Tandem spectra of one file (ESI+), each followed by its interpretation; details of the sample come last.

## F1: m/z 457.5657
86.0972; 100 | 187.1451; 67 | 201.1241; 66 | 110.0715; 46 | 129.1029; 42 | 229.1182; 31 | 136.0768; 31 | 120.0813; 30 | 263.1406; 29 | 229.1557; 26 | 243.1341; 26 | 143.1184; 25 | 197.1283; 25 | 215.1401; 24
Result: Small ions: 86.0972 C5H12N+. Commonly read as 86.0972 (leucine or isoleucine immonium), though other structures fit. Formula: undetermined. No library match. RT = 231 s

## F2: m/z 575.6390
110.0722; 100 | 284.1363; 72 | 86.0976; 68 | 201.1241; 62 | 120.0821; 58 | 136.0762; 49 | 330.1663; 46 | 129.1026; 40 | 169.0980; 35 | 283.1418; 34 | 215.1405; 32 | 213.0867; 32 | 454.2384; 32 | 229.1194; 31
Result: Small ions: 86.0976 C5H12N+. Commonly read as 86.0976 (leucine or isoleucine immonium), though other structures fit. Formula: undetermined. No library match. RT = 246 s

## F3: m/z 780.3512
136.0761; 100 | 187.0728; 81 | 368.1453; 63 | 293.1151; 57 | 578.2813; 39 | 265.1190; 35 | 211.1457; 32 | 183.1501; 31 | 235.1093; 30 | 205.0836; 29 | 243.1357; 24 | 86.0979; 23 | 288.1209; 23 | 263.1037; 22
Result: Small ions: 86.0979 C5H12N+. Commonly read as 86.0979 (leucine or isoleucine immonium), though other structures fit. Formula: undetermined. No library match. RT = 225 s

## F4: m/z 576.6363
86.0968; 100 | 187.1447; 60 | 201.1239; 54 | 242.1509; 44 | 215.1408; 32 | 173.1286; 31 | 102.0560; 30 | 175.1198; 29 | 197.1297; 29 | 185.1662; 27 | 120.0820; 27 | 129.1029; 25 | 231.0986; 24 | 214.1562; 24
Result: Small ions: 102.0560 C4H8NO2+, 86.0968 C5H12N+. Commonly read as 86.0968 (leucine or isoleucine immonium), though other structures fit. Formula: undetermined. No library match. RT = 229 s

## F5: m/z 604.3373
213.1607; 100 (C11H21N2O2+) | 86.0974; 91 (C5H12N+) | 185.1656; 77 (C10H21N2O+) | 173.1291; 66 (C8H17N2O2+) | 243.1348; 59 (C11H19N2O4+) | 120.0818; 57 | 201.1241; 54 (C9H17N2O3+) | 261.0920; 50 | 229.1193; 40 (C10H17N2O4+) | 233.0964; 38 | 215.1395; 32 (C10H19N2O3+) | 143.1192; 31 (C7H15N2O+) | 197.1290; 29 (C10H17N2O2+) | 171.1140; 27 (C8H15N2O2+)
Result: Ion C27H50N5O8S+, likely [M+H]+ of C27H49N5O8S; structure open. RT = 254 s

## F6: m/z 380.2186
120.0452; 100 (C7H6NO+) | 187.1447; 63 (C9H19N2O2+ loss of C10H11NO3) | 120.0808; 37 | 86.0975; 26 (C5H12N+) | 136.0759; 14 (C8H10NO+) | 215.1386; 12 (C10H19N2O3+ loss of C9H11NO2) | 101.0724; 11 (C4H9N2O+) | 110.0720; 10 (C5H8N3+) | 142.1230; 9 (C8H16NO+) | 166.0878; 9 (C9H12NO2+) | 129.1032; 7 | 143.1205; 7 | 243.1361; 6 (C11H19N2O4+ loss of C8H11NO) | 159.0937; 6 (C10H11N2+)
Result: Ion formula probably C19H30N3O5+. RT = 242 s

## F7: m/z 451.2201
120.0814; 100 | 143.1185; 35 (C7H15N2O+) | 86.0966; 24 (C5H12N+) | 110.0722; 23 (C5H8N3+) | 201.1247; 19 (C9H17N2O3+) | 129.1024; 16 | 156.0777; 16 (C6H10N3O2+) | 183.1138; 15 (C9H15N2O2+) | 281.1137; 11 (C13H17N2O5+ loss of C8H14N2O2) | 166.0863; 11 (C9H12NO2+) | 187.1452; 8 (C9H19N2O2+) | 121.0845; 8 | 171.1151; 7 (C8H15N2O2+) | 103.0551; 7 (C8H7+)
Result: Ion C21H31N4O7+, likely [M+H]+ of C21H30N4O7; structure open. RT = 241 s

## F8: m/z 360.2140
201.1243; 100 (C9H17N2O3+ loss of C7H13NO3) | 86.0969; 41 (C5H12N+) | 141.1029; 25 (C7H13N2O+) | 156.1029; 24 (C8H14NO2+) | 202.1281; 11 | 183.1133; 9 (C9H15N2O2+ loss of C7H15NO4) | 184.0983; 9 (C9H14NO3+ loss of C7H16N2O3) | 203.1219; 7 | 158.1011; 7 | 120.0823; 6 | 88.0404; 6 (C3H6NO2+) | 129.1025; 6 | 84.0817; 5 (C5H10N+) | 159.0915; 5 (C10H11N2+)
Result: [M+H]+ of C16H29N3O6; a weak lead is Asp-Leu-Ile, CCC(C)C(NC(=O)C(CC(C)C)NC(=O)C(N)CC(=O)O)C(=O)O or something close to it. Likely class: Polypeptides. RT = 237 s.
Chance of each structure for C16H29N3O6 [M+H]+: 0.11 Asp-Ile-Ile, CCC(C)C(NC(=O)C(NC(=O)C(N)CC(=O)O)C(C)CC)C(=O)O | 0.08 Asp-Leu-Ile, CCC(C)C(NC(=O)C(CC(C)C)NC(=O)C(N)CC(=O)O)C(=O)O | 0.07 Asp-Leu-Leu, CC(C)CC(NC(=O)C(CC(C)C)NC(=O)C(N)CC(=O)O)C(=O)O | 0.07 Asp-Ile-Leu, CCC(C)C(NC(=O)C(N)CC(=O)O)C(=O)NC(CC(C)C)C(=O)O | 0.67 none of these

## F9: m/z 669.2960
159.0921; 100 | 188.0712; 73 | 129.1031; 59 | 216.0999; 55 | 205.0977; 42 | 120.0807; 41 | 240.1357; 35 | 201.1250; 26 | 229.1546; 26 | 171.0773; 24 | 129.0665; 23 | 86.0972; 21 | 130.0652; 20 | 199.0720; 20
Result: Small ions: 86.0972 C5H12N+. Commonly read as 86.0972 (leucine or isoleucine immonium), though other structures fit. Formula: undetermined. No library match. RT = 253 s

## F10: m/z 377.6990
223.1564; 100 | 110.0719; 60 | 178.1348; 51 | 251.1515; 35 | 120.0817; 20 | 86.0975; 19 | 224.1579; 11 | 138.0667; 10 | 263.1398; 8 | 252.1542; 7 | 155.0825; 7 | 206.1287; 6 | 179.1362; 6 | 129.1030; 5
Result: Small ions: 86.0975 C5H12N+. Commonly read as 86.0975 (leucine or isoleucine immonium), though other structures fit. Formula: undetermined. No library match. RT = 234 s

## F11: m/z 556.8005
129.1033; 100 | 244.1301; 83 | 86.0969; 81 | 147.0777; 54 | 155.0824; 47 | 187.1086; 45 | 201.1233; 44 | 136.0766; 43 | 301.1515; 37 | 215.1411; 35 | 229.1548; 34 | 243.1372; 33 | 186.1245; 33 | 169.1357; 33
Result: Small ions: 169.1357 C9H17N2O+, 86.0969 C5H12N+. Commonly read as 86.0969 (leucine or isoleucine immonium), though other structures fit. Formula: undetermined. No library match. RT = 220 s

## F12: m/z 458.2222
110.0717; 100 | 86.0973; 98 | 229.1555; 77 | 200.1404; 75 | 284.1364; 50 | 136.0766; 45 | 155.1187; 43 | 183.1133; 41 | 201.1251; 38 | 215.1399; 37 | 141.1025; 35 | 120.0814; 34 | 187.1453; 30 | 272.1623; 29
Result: Small ions: 86.0973 C5H12N+. Commonly read as 86.0973 (leucine or isoleucine immonium), though other structures fit. Formula: undetermined. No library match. RT = 227 s

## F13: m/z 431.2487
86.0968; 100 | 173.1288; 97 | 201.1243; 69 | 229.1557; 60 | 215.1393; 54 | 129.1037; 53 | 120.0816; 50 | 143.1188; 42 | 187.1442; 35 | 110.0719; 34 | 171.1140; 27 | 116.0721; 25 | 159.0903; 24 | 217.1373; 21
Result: Small ions: 116.0721 C5H10NO2+, 86.0968 C5H12N+. Commonly read as 86.0968 (leucine or isoleucine immonium), though other structures fit. Formula: undetermined. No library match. RT = 226 s

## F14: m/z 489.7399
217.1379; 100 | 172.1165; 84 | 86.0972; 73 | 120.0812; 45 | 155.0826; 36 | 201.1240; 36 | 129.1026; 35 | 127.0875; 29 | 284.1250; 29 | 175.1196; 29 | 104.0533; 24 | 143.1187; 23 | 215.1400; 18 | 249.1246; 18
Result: Small ions: 86.0972 C5H12N+. Commonly read as 86.0972 (leucine or isoleucine immonium), though other structures fit. Formula: undetermined. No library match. RT = 225 s

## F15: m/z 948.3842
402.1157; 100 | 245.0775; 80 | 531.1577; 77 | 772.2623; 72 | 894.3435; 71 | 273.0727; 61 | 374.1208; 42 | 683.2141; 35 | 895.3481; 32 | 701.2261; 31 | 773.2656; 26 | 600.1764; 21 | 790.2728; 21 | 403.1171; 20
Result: Formula: undetermined. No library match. RT = 235 s

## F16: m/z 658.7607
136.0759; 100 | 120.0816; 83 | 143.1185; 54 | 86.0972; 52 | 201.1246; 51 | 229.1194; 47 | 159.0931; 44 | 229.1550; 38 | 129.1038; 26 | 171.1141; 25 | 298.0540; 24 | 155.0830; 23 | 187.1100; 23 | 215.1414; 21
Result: Small ions: 86.0972 C5H12N+. Commonly read as 86.0972 (leucine or isoleucine immonium), though other structures fit. Formula: undetermined. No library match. RT = 241 s

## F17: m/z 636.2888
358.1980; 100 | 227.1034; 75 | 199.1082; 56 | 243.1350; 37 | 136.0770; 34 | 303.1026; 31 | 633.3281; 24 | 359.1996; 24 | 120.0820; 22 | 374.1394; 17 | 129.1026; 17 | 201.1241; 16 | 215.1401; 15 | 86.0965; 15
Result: Small ions: 86.0965 C5H12N+. Formula: undetermined. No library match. RT = 226 s

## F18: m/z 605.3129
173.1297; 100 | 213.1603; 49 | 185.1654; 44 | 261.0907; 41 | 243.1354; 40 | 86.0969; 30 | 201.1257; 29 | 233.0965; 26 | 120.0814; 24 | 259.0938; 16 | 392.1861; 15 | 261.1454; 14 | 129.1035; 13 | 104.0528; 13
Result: Small ions: 86.0969 C5H12N+. Commonly read as 86.0969 (leucine or isoleucine immonium), though other structures fit. Formula: undetermined. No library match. RT = 252 s

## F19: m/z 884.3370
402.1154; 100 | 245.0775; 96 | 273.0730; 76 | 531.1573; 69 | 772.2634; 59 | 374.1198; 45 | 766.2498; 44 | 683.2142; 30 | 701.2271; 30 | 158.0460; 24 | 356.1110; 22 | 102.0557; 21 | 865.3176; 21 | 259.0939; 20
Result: Small ions: 102.0557 C4H8NO2+. Formula: undetermined. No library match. RT = 247 s

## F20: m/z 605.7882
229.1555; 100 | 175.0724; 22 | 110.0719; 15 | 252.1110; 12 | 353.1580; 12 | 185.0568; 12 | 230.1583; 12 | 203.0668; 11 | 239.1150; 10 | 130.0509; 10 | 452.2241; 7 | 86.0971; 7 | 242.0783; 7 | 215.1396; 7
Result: Small ions: 130.0509 C5H8NO3+, 86.0971 C5H12N+. Formula: undetermined. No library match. RT = 222 s

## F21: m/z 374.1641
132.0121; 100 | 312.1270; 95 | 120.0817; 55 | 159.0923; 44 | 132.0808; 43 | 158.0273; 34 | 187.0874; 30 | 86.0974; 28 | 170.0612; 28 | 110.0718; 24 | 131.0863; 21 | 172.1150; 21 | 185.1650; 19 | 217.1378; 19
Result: Small ions: 159.0923 C10H11N2+, 131.0863 C10H11+, 86.0974 C5H12N+. Commonly read as 159.0923 (tryptophan immonium), 86.0974 (leucine or isoleucine immonium), though other structures fit. Formula: undetermined. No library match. RT = 249 s

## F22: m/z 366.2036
120.0815; 100 | 207.1137; 81 (C11H15N2O2+ loss of C7H13NO3) | 162.0918; 29 (C10H12NO+) | 144.0810; 13 (C10H10N+) | 86.0970; 9 (C5H12N+) | 208.1171; 9 | 171.1501; 9 (C9H19N2O+ loss of C9H9NO4) | 166.0877; 8 (C9H12NO2+) | 110.0723; 7 (C5H8N3+) | 173.1280; 6 | 87.0546; 4 (C3H7N2O+) | 121.0856; 4 | 279.1712; 4 | 132.1027; 3
Result: Ion C18H28N3O5+, likely [M+H]+ of C18H27N3O5; structure open. RT = 236 s.
Chance of each structure for C18H27N3O5 [M+H]+: 0.23 Ser-Phe-Leu, CC(C)CC(NC(=O)C(Cc1ccccc1)NC(=O)C(N)CO)C(=O)O | 0.15 Ser-Phe-Ile, CCC(C)C(NC(=O)C(Cc1ccccc1)NC(=O)C(N)CO)C(=O)O | 0.62 none of these

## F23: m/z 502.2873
201.1243; 100 (C9H17N2O3+) | 157.1346; 78 (C8H17N2O+) | 300.1561; 74 (C13H22N3O5+) | 86.0971; 54 (C5H12N+) | 185.1293; 48 (C9H17N2O2+) | 229.1193; 44 (C10H17N2O4+) | 235.1091; 29 (C12H15N2O3+) | 120.0814; 28 | 215.1411; 21 (C10H19N2O3+) | 136.0769; 19 (C8H10NO+) | 159.0918; 19 (C10H11N2+) | 129.1033; 16 | 110.0717; 16 (C5H8N3+) | 301.1585; 14
Result: Ion C22H40N5O8+, likely [M+H]+ of C22H39N5O8; structure open. RT = 228 s

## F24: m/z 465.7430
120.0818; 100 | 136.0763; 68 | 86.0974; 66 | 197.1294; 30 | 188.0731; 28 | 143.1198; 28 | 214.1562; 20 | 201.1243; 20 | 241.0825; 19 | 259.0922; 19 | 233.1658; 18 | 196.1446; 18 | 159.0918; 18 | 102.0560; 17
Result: Small ions: 143.1198 C7H15N2O+, 102.0560 C4H8NO2+, 86.0974 C5H12N+. Commonly read as 86.0974 (leucine or isoleucine immonium), though other structures fit. Formula: undetermined. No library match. RT = 244 s

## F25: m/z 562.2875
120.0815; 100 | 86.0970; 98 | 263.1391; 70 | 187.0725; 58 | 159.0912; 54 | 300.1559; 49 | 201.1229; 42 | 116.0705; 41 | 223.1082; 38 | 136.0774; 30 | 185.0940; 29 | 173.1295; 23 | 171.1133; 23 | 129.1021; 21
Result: Small ions: 136.0774 C8H10NO+, 116.0705 C5H10NO2+, 86.0970 C5H12N+. Commonly read as 136.0774 (tyrosine immonium), 86.0970 (leucine or isoleucine immonium), though other structures fit. Formula: undetermined. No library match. RT = 253 s

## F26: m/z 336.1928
120.0815; 100 | 143.1184; 84 (C7H15N2O+ loss of C10H11NO3) | 86.0970; 66 (C5H12N+) | 166.0861; 25 (C9H12NO2+ loss of C8H14N2O2) | 87.1009; 9 | 204.1243; 8 (C9H18NO4+ loss of C8H8N2) | 142.0683; 7 | 144.1225; 7 | 121.0858; 6 | 123.0801; 6 | 84.0811; 5 (C5H10N+) | 136.0642; 5 | 159.0915; 4 (C10H11N2+ loss of C7H15NO4) | 177.1012; 4
Result: [M+H]+ of C17H25N3O4; a weak lead is Gly-Leu-Phe, CC(C)CC(NC(=O)CN)C(=O)NC(Cc1ccccc1)C(=O)O or something close to it. RT = 244 s.
Chance of each structure for C17H25N3O4 [M+H]+: 0.22 Gly-Ile-Phe, CCC(C)C(NC(=O)CN)C(=O)NC(Cc1ccccc1)C(=O)O | 0.19 Gly-Leu-Phe, CC(C)CC(NC(=O)CN)C(=O)NC(Cc1ccccc1)C(=O)O | 0.59 none of these

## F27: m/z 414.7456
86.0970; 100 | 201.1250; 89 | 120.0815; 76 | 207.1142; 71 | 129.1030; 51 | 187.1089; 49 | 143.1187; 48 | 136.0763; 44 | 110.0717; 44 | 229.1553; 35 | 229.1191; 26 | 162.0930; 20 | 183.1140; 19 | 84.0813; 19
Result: Small ions: 86.0970 C5H12N+, 84.0813 C5H10N+. Commonly read as 84.0813 (lysine or pipecolate immonium), though other structures fit. Formula: undetermined. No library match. RT = 221 s

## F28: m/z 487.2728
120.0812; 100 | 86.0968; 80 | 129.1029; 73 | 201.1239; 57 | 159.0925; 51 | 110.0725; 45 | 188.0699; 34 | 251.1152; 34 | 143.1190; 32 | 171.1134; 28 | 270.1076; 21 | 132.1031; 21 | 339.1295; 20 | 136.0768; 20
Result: Small ions: 86.0968 C5H12N+. Commonly read as 86.0968 (leucine or isoleucine immonium), though other structures fit. Formula: undetermined. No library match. RT = 244 s

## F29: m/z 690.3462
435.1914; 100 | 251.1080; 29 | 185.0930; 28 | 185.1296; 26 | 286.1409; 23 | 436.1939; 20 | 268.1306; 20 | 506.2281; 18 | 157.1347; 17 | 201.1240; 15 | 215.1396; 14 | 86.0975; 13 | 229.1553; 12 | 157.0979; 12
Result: Small ions: 86.0975 C5H12N+. Formula: undetermined. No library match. RT = 222 s

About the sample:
Sample origin: Kyphosus
Instrument: maXis
Study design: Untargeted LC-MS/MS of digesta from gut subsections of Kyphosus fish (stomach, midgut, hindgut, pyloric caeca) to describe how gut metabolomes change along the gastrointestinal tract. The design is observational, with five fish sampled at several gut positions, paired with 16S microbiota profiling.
Method: polar C18, ESI positive, DDA, maXis HD
Extract: 50% MeOH/H2O
Gut section: pyloric caeca
Material: gut digesta
Study: Fishgut Samples from Kona June 2019
Keywords: fish, gut, GI tract, pyloric caecum, stomach
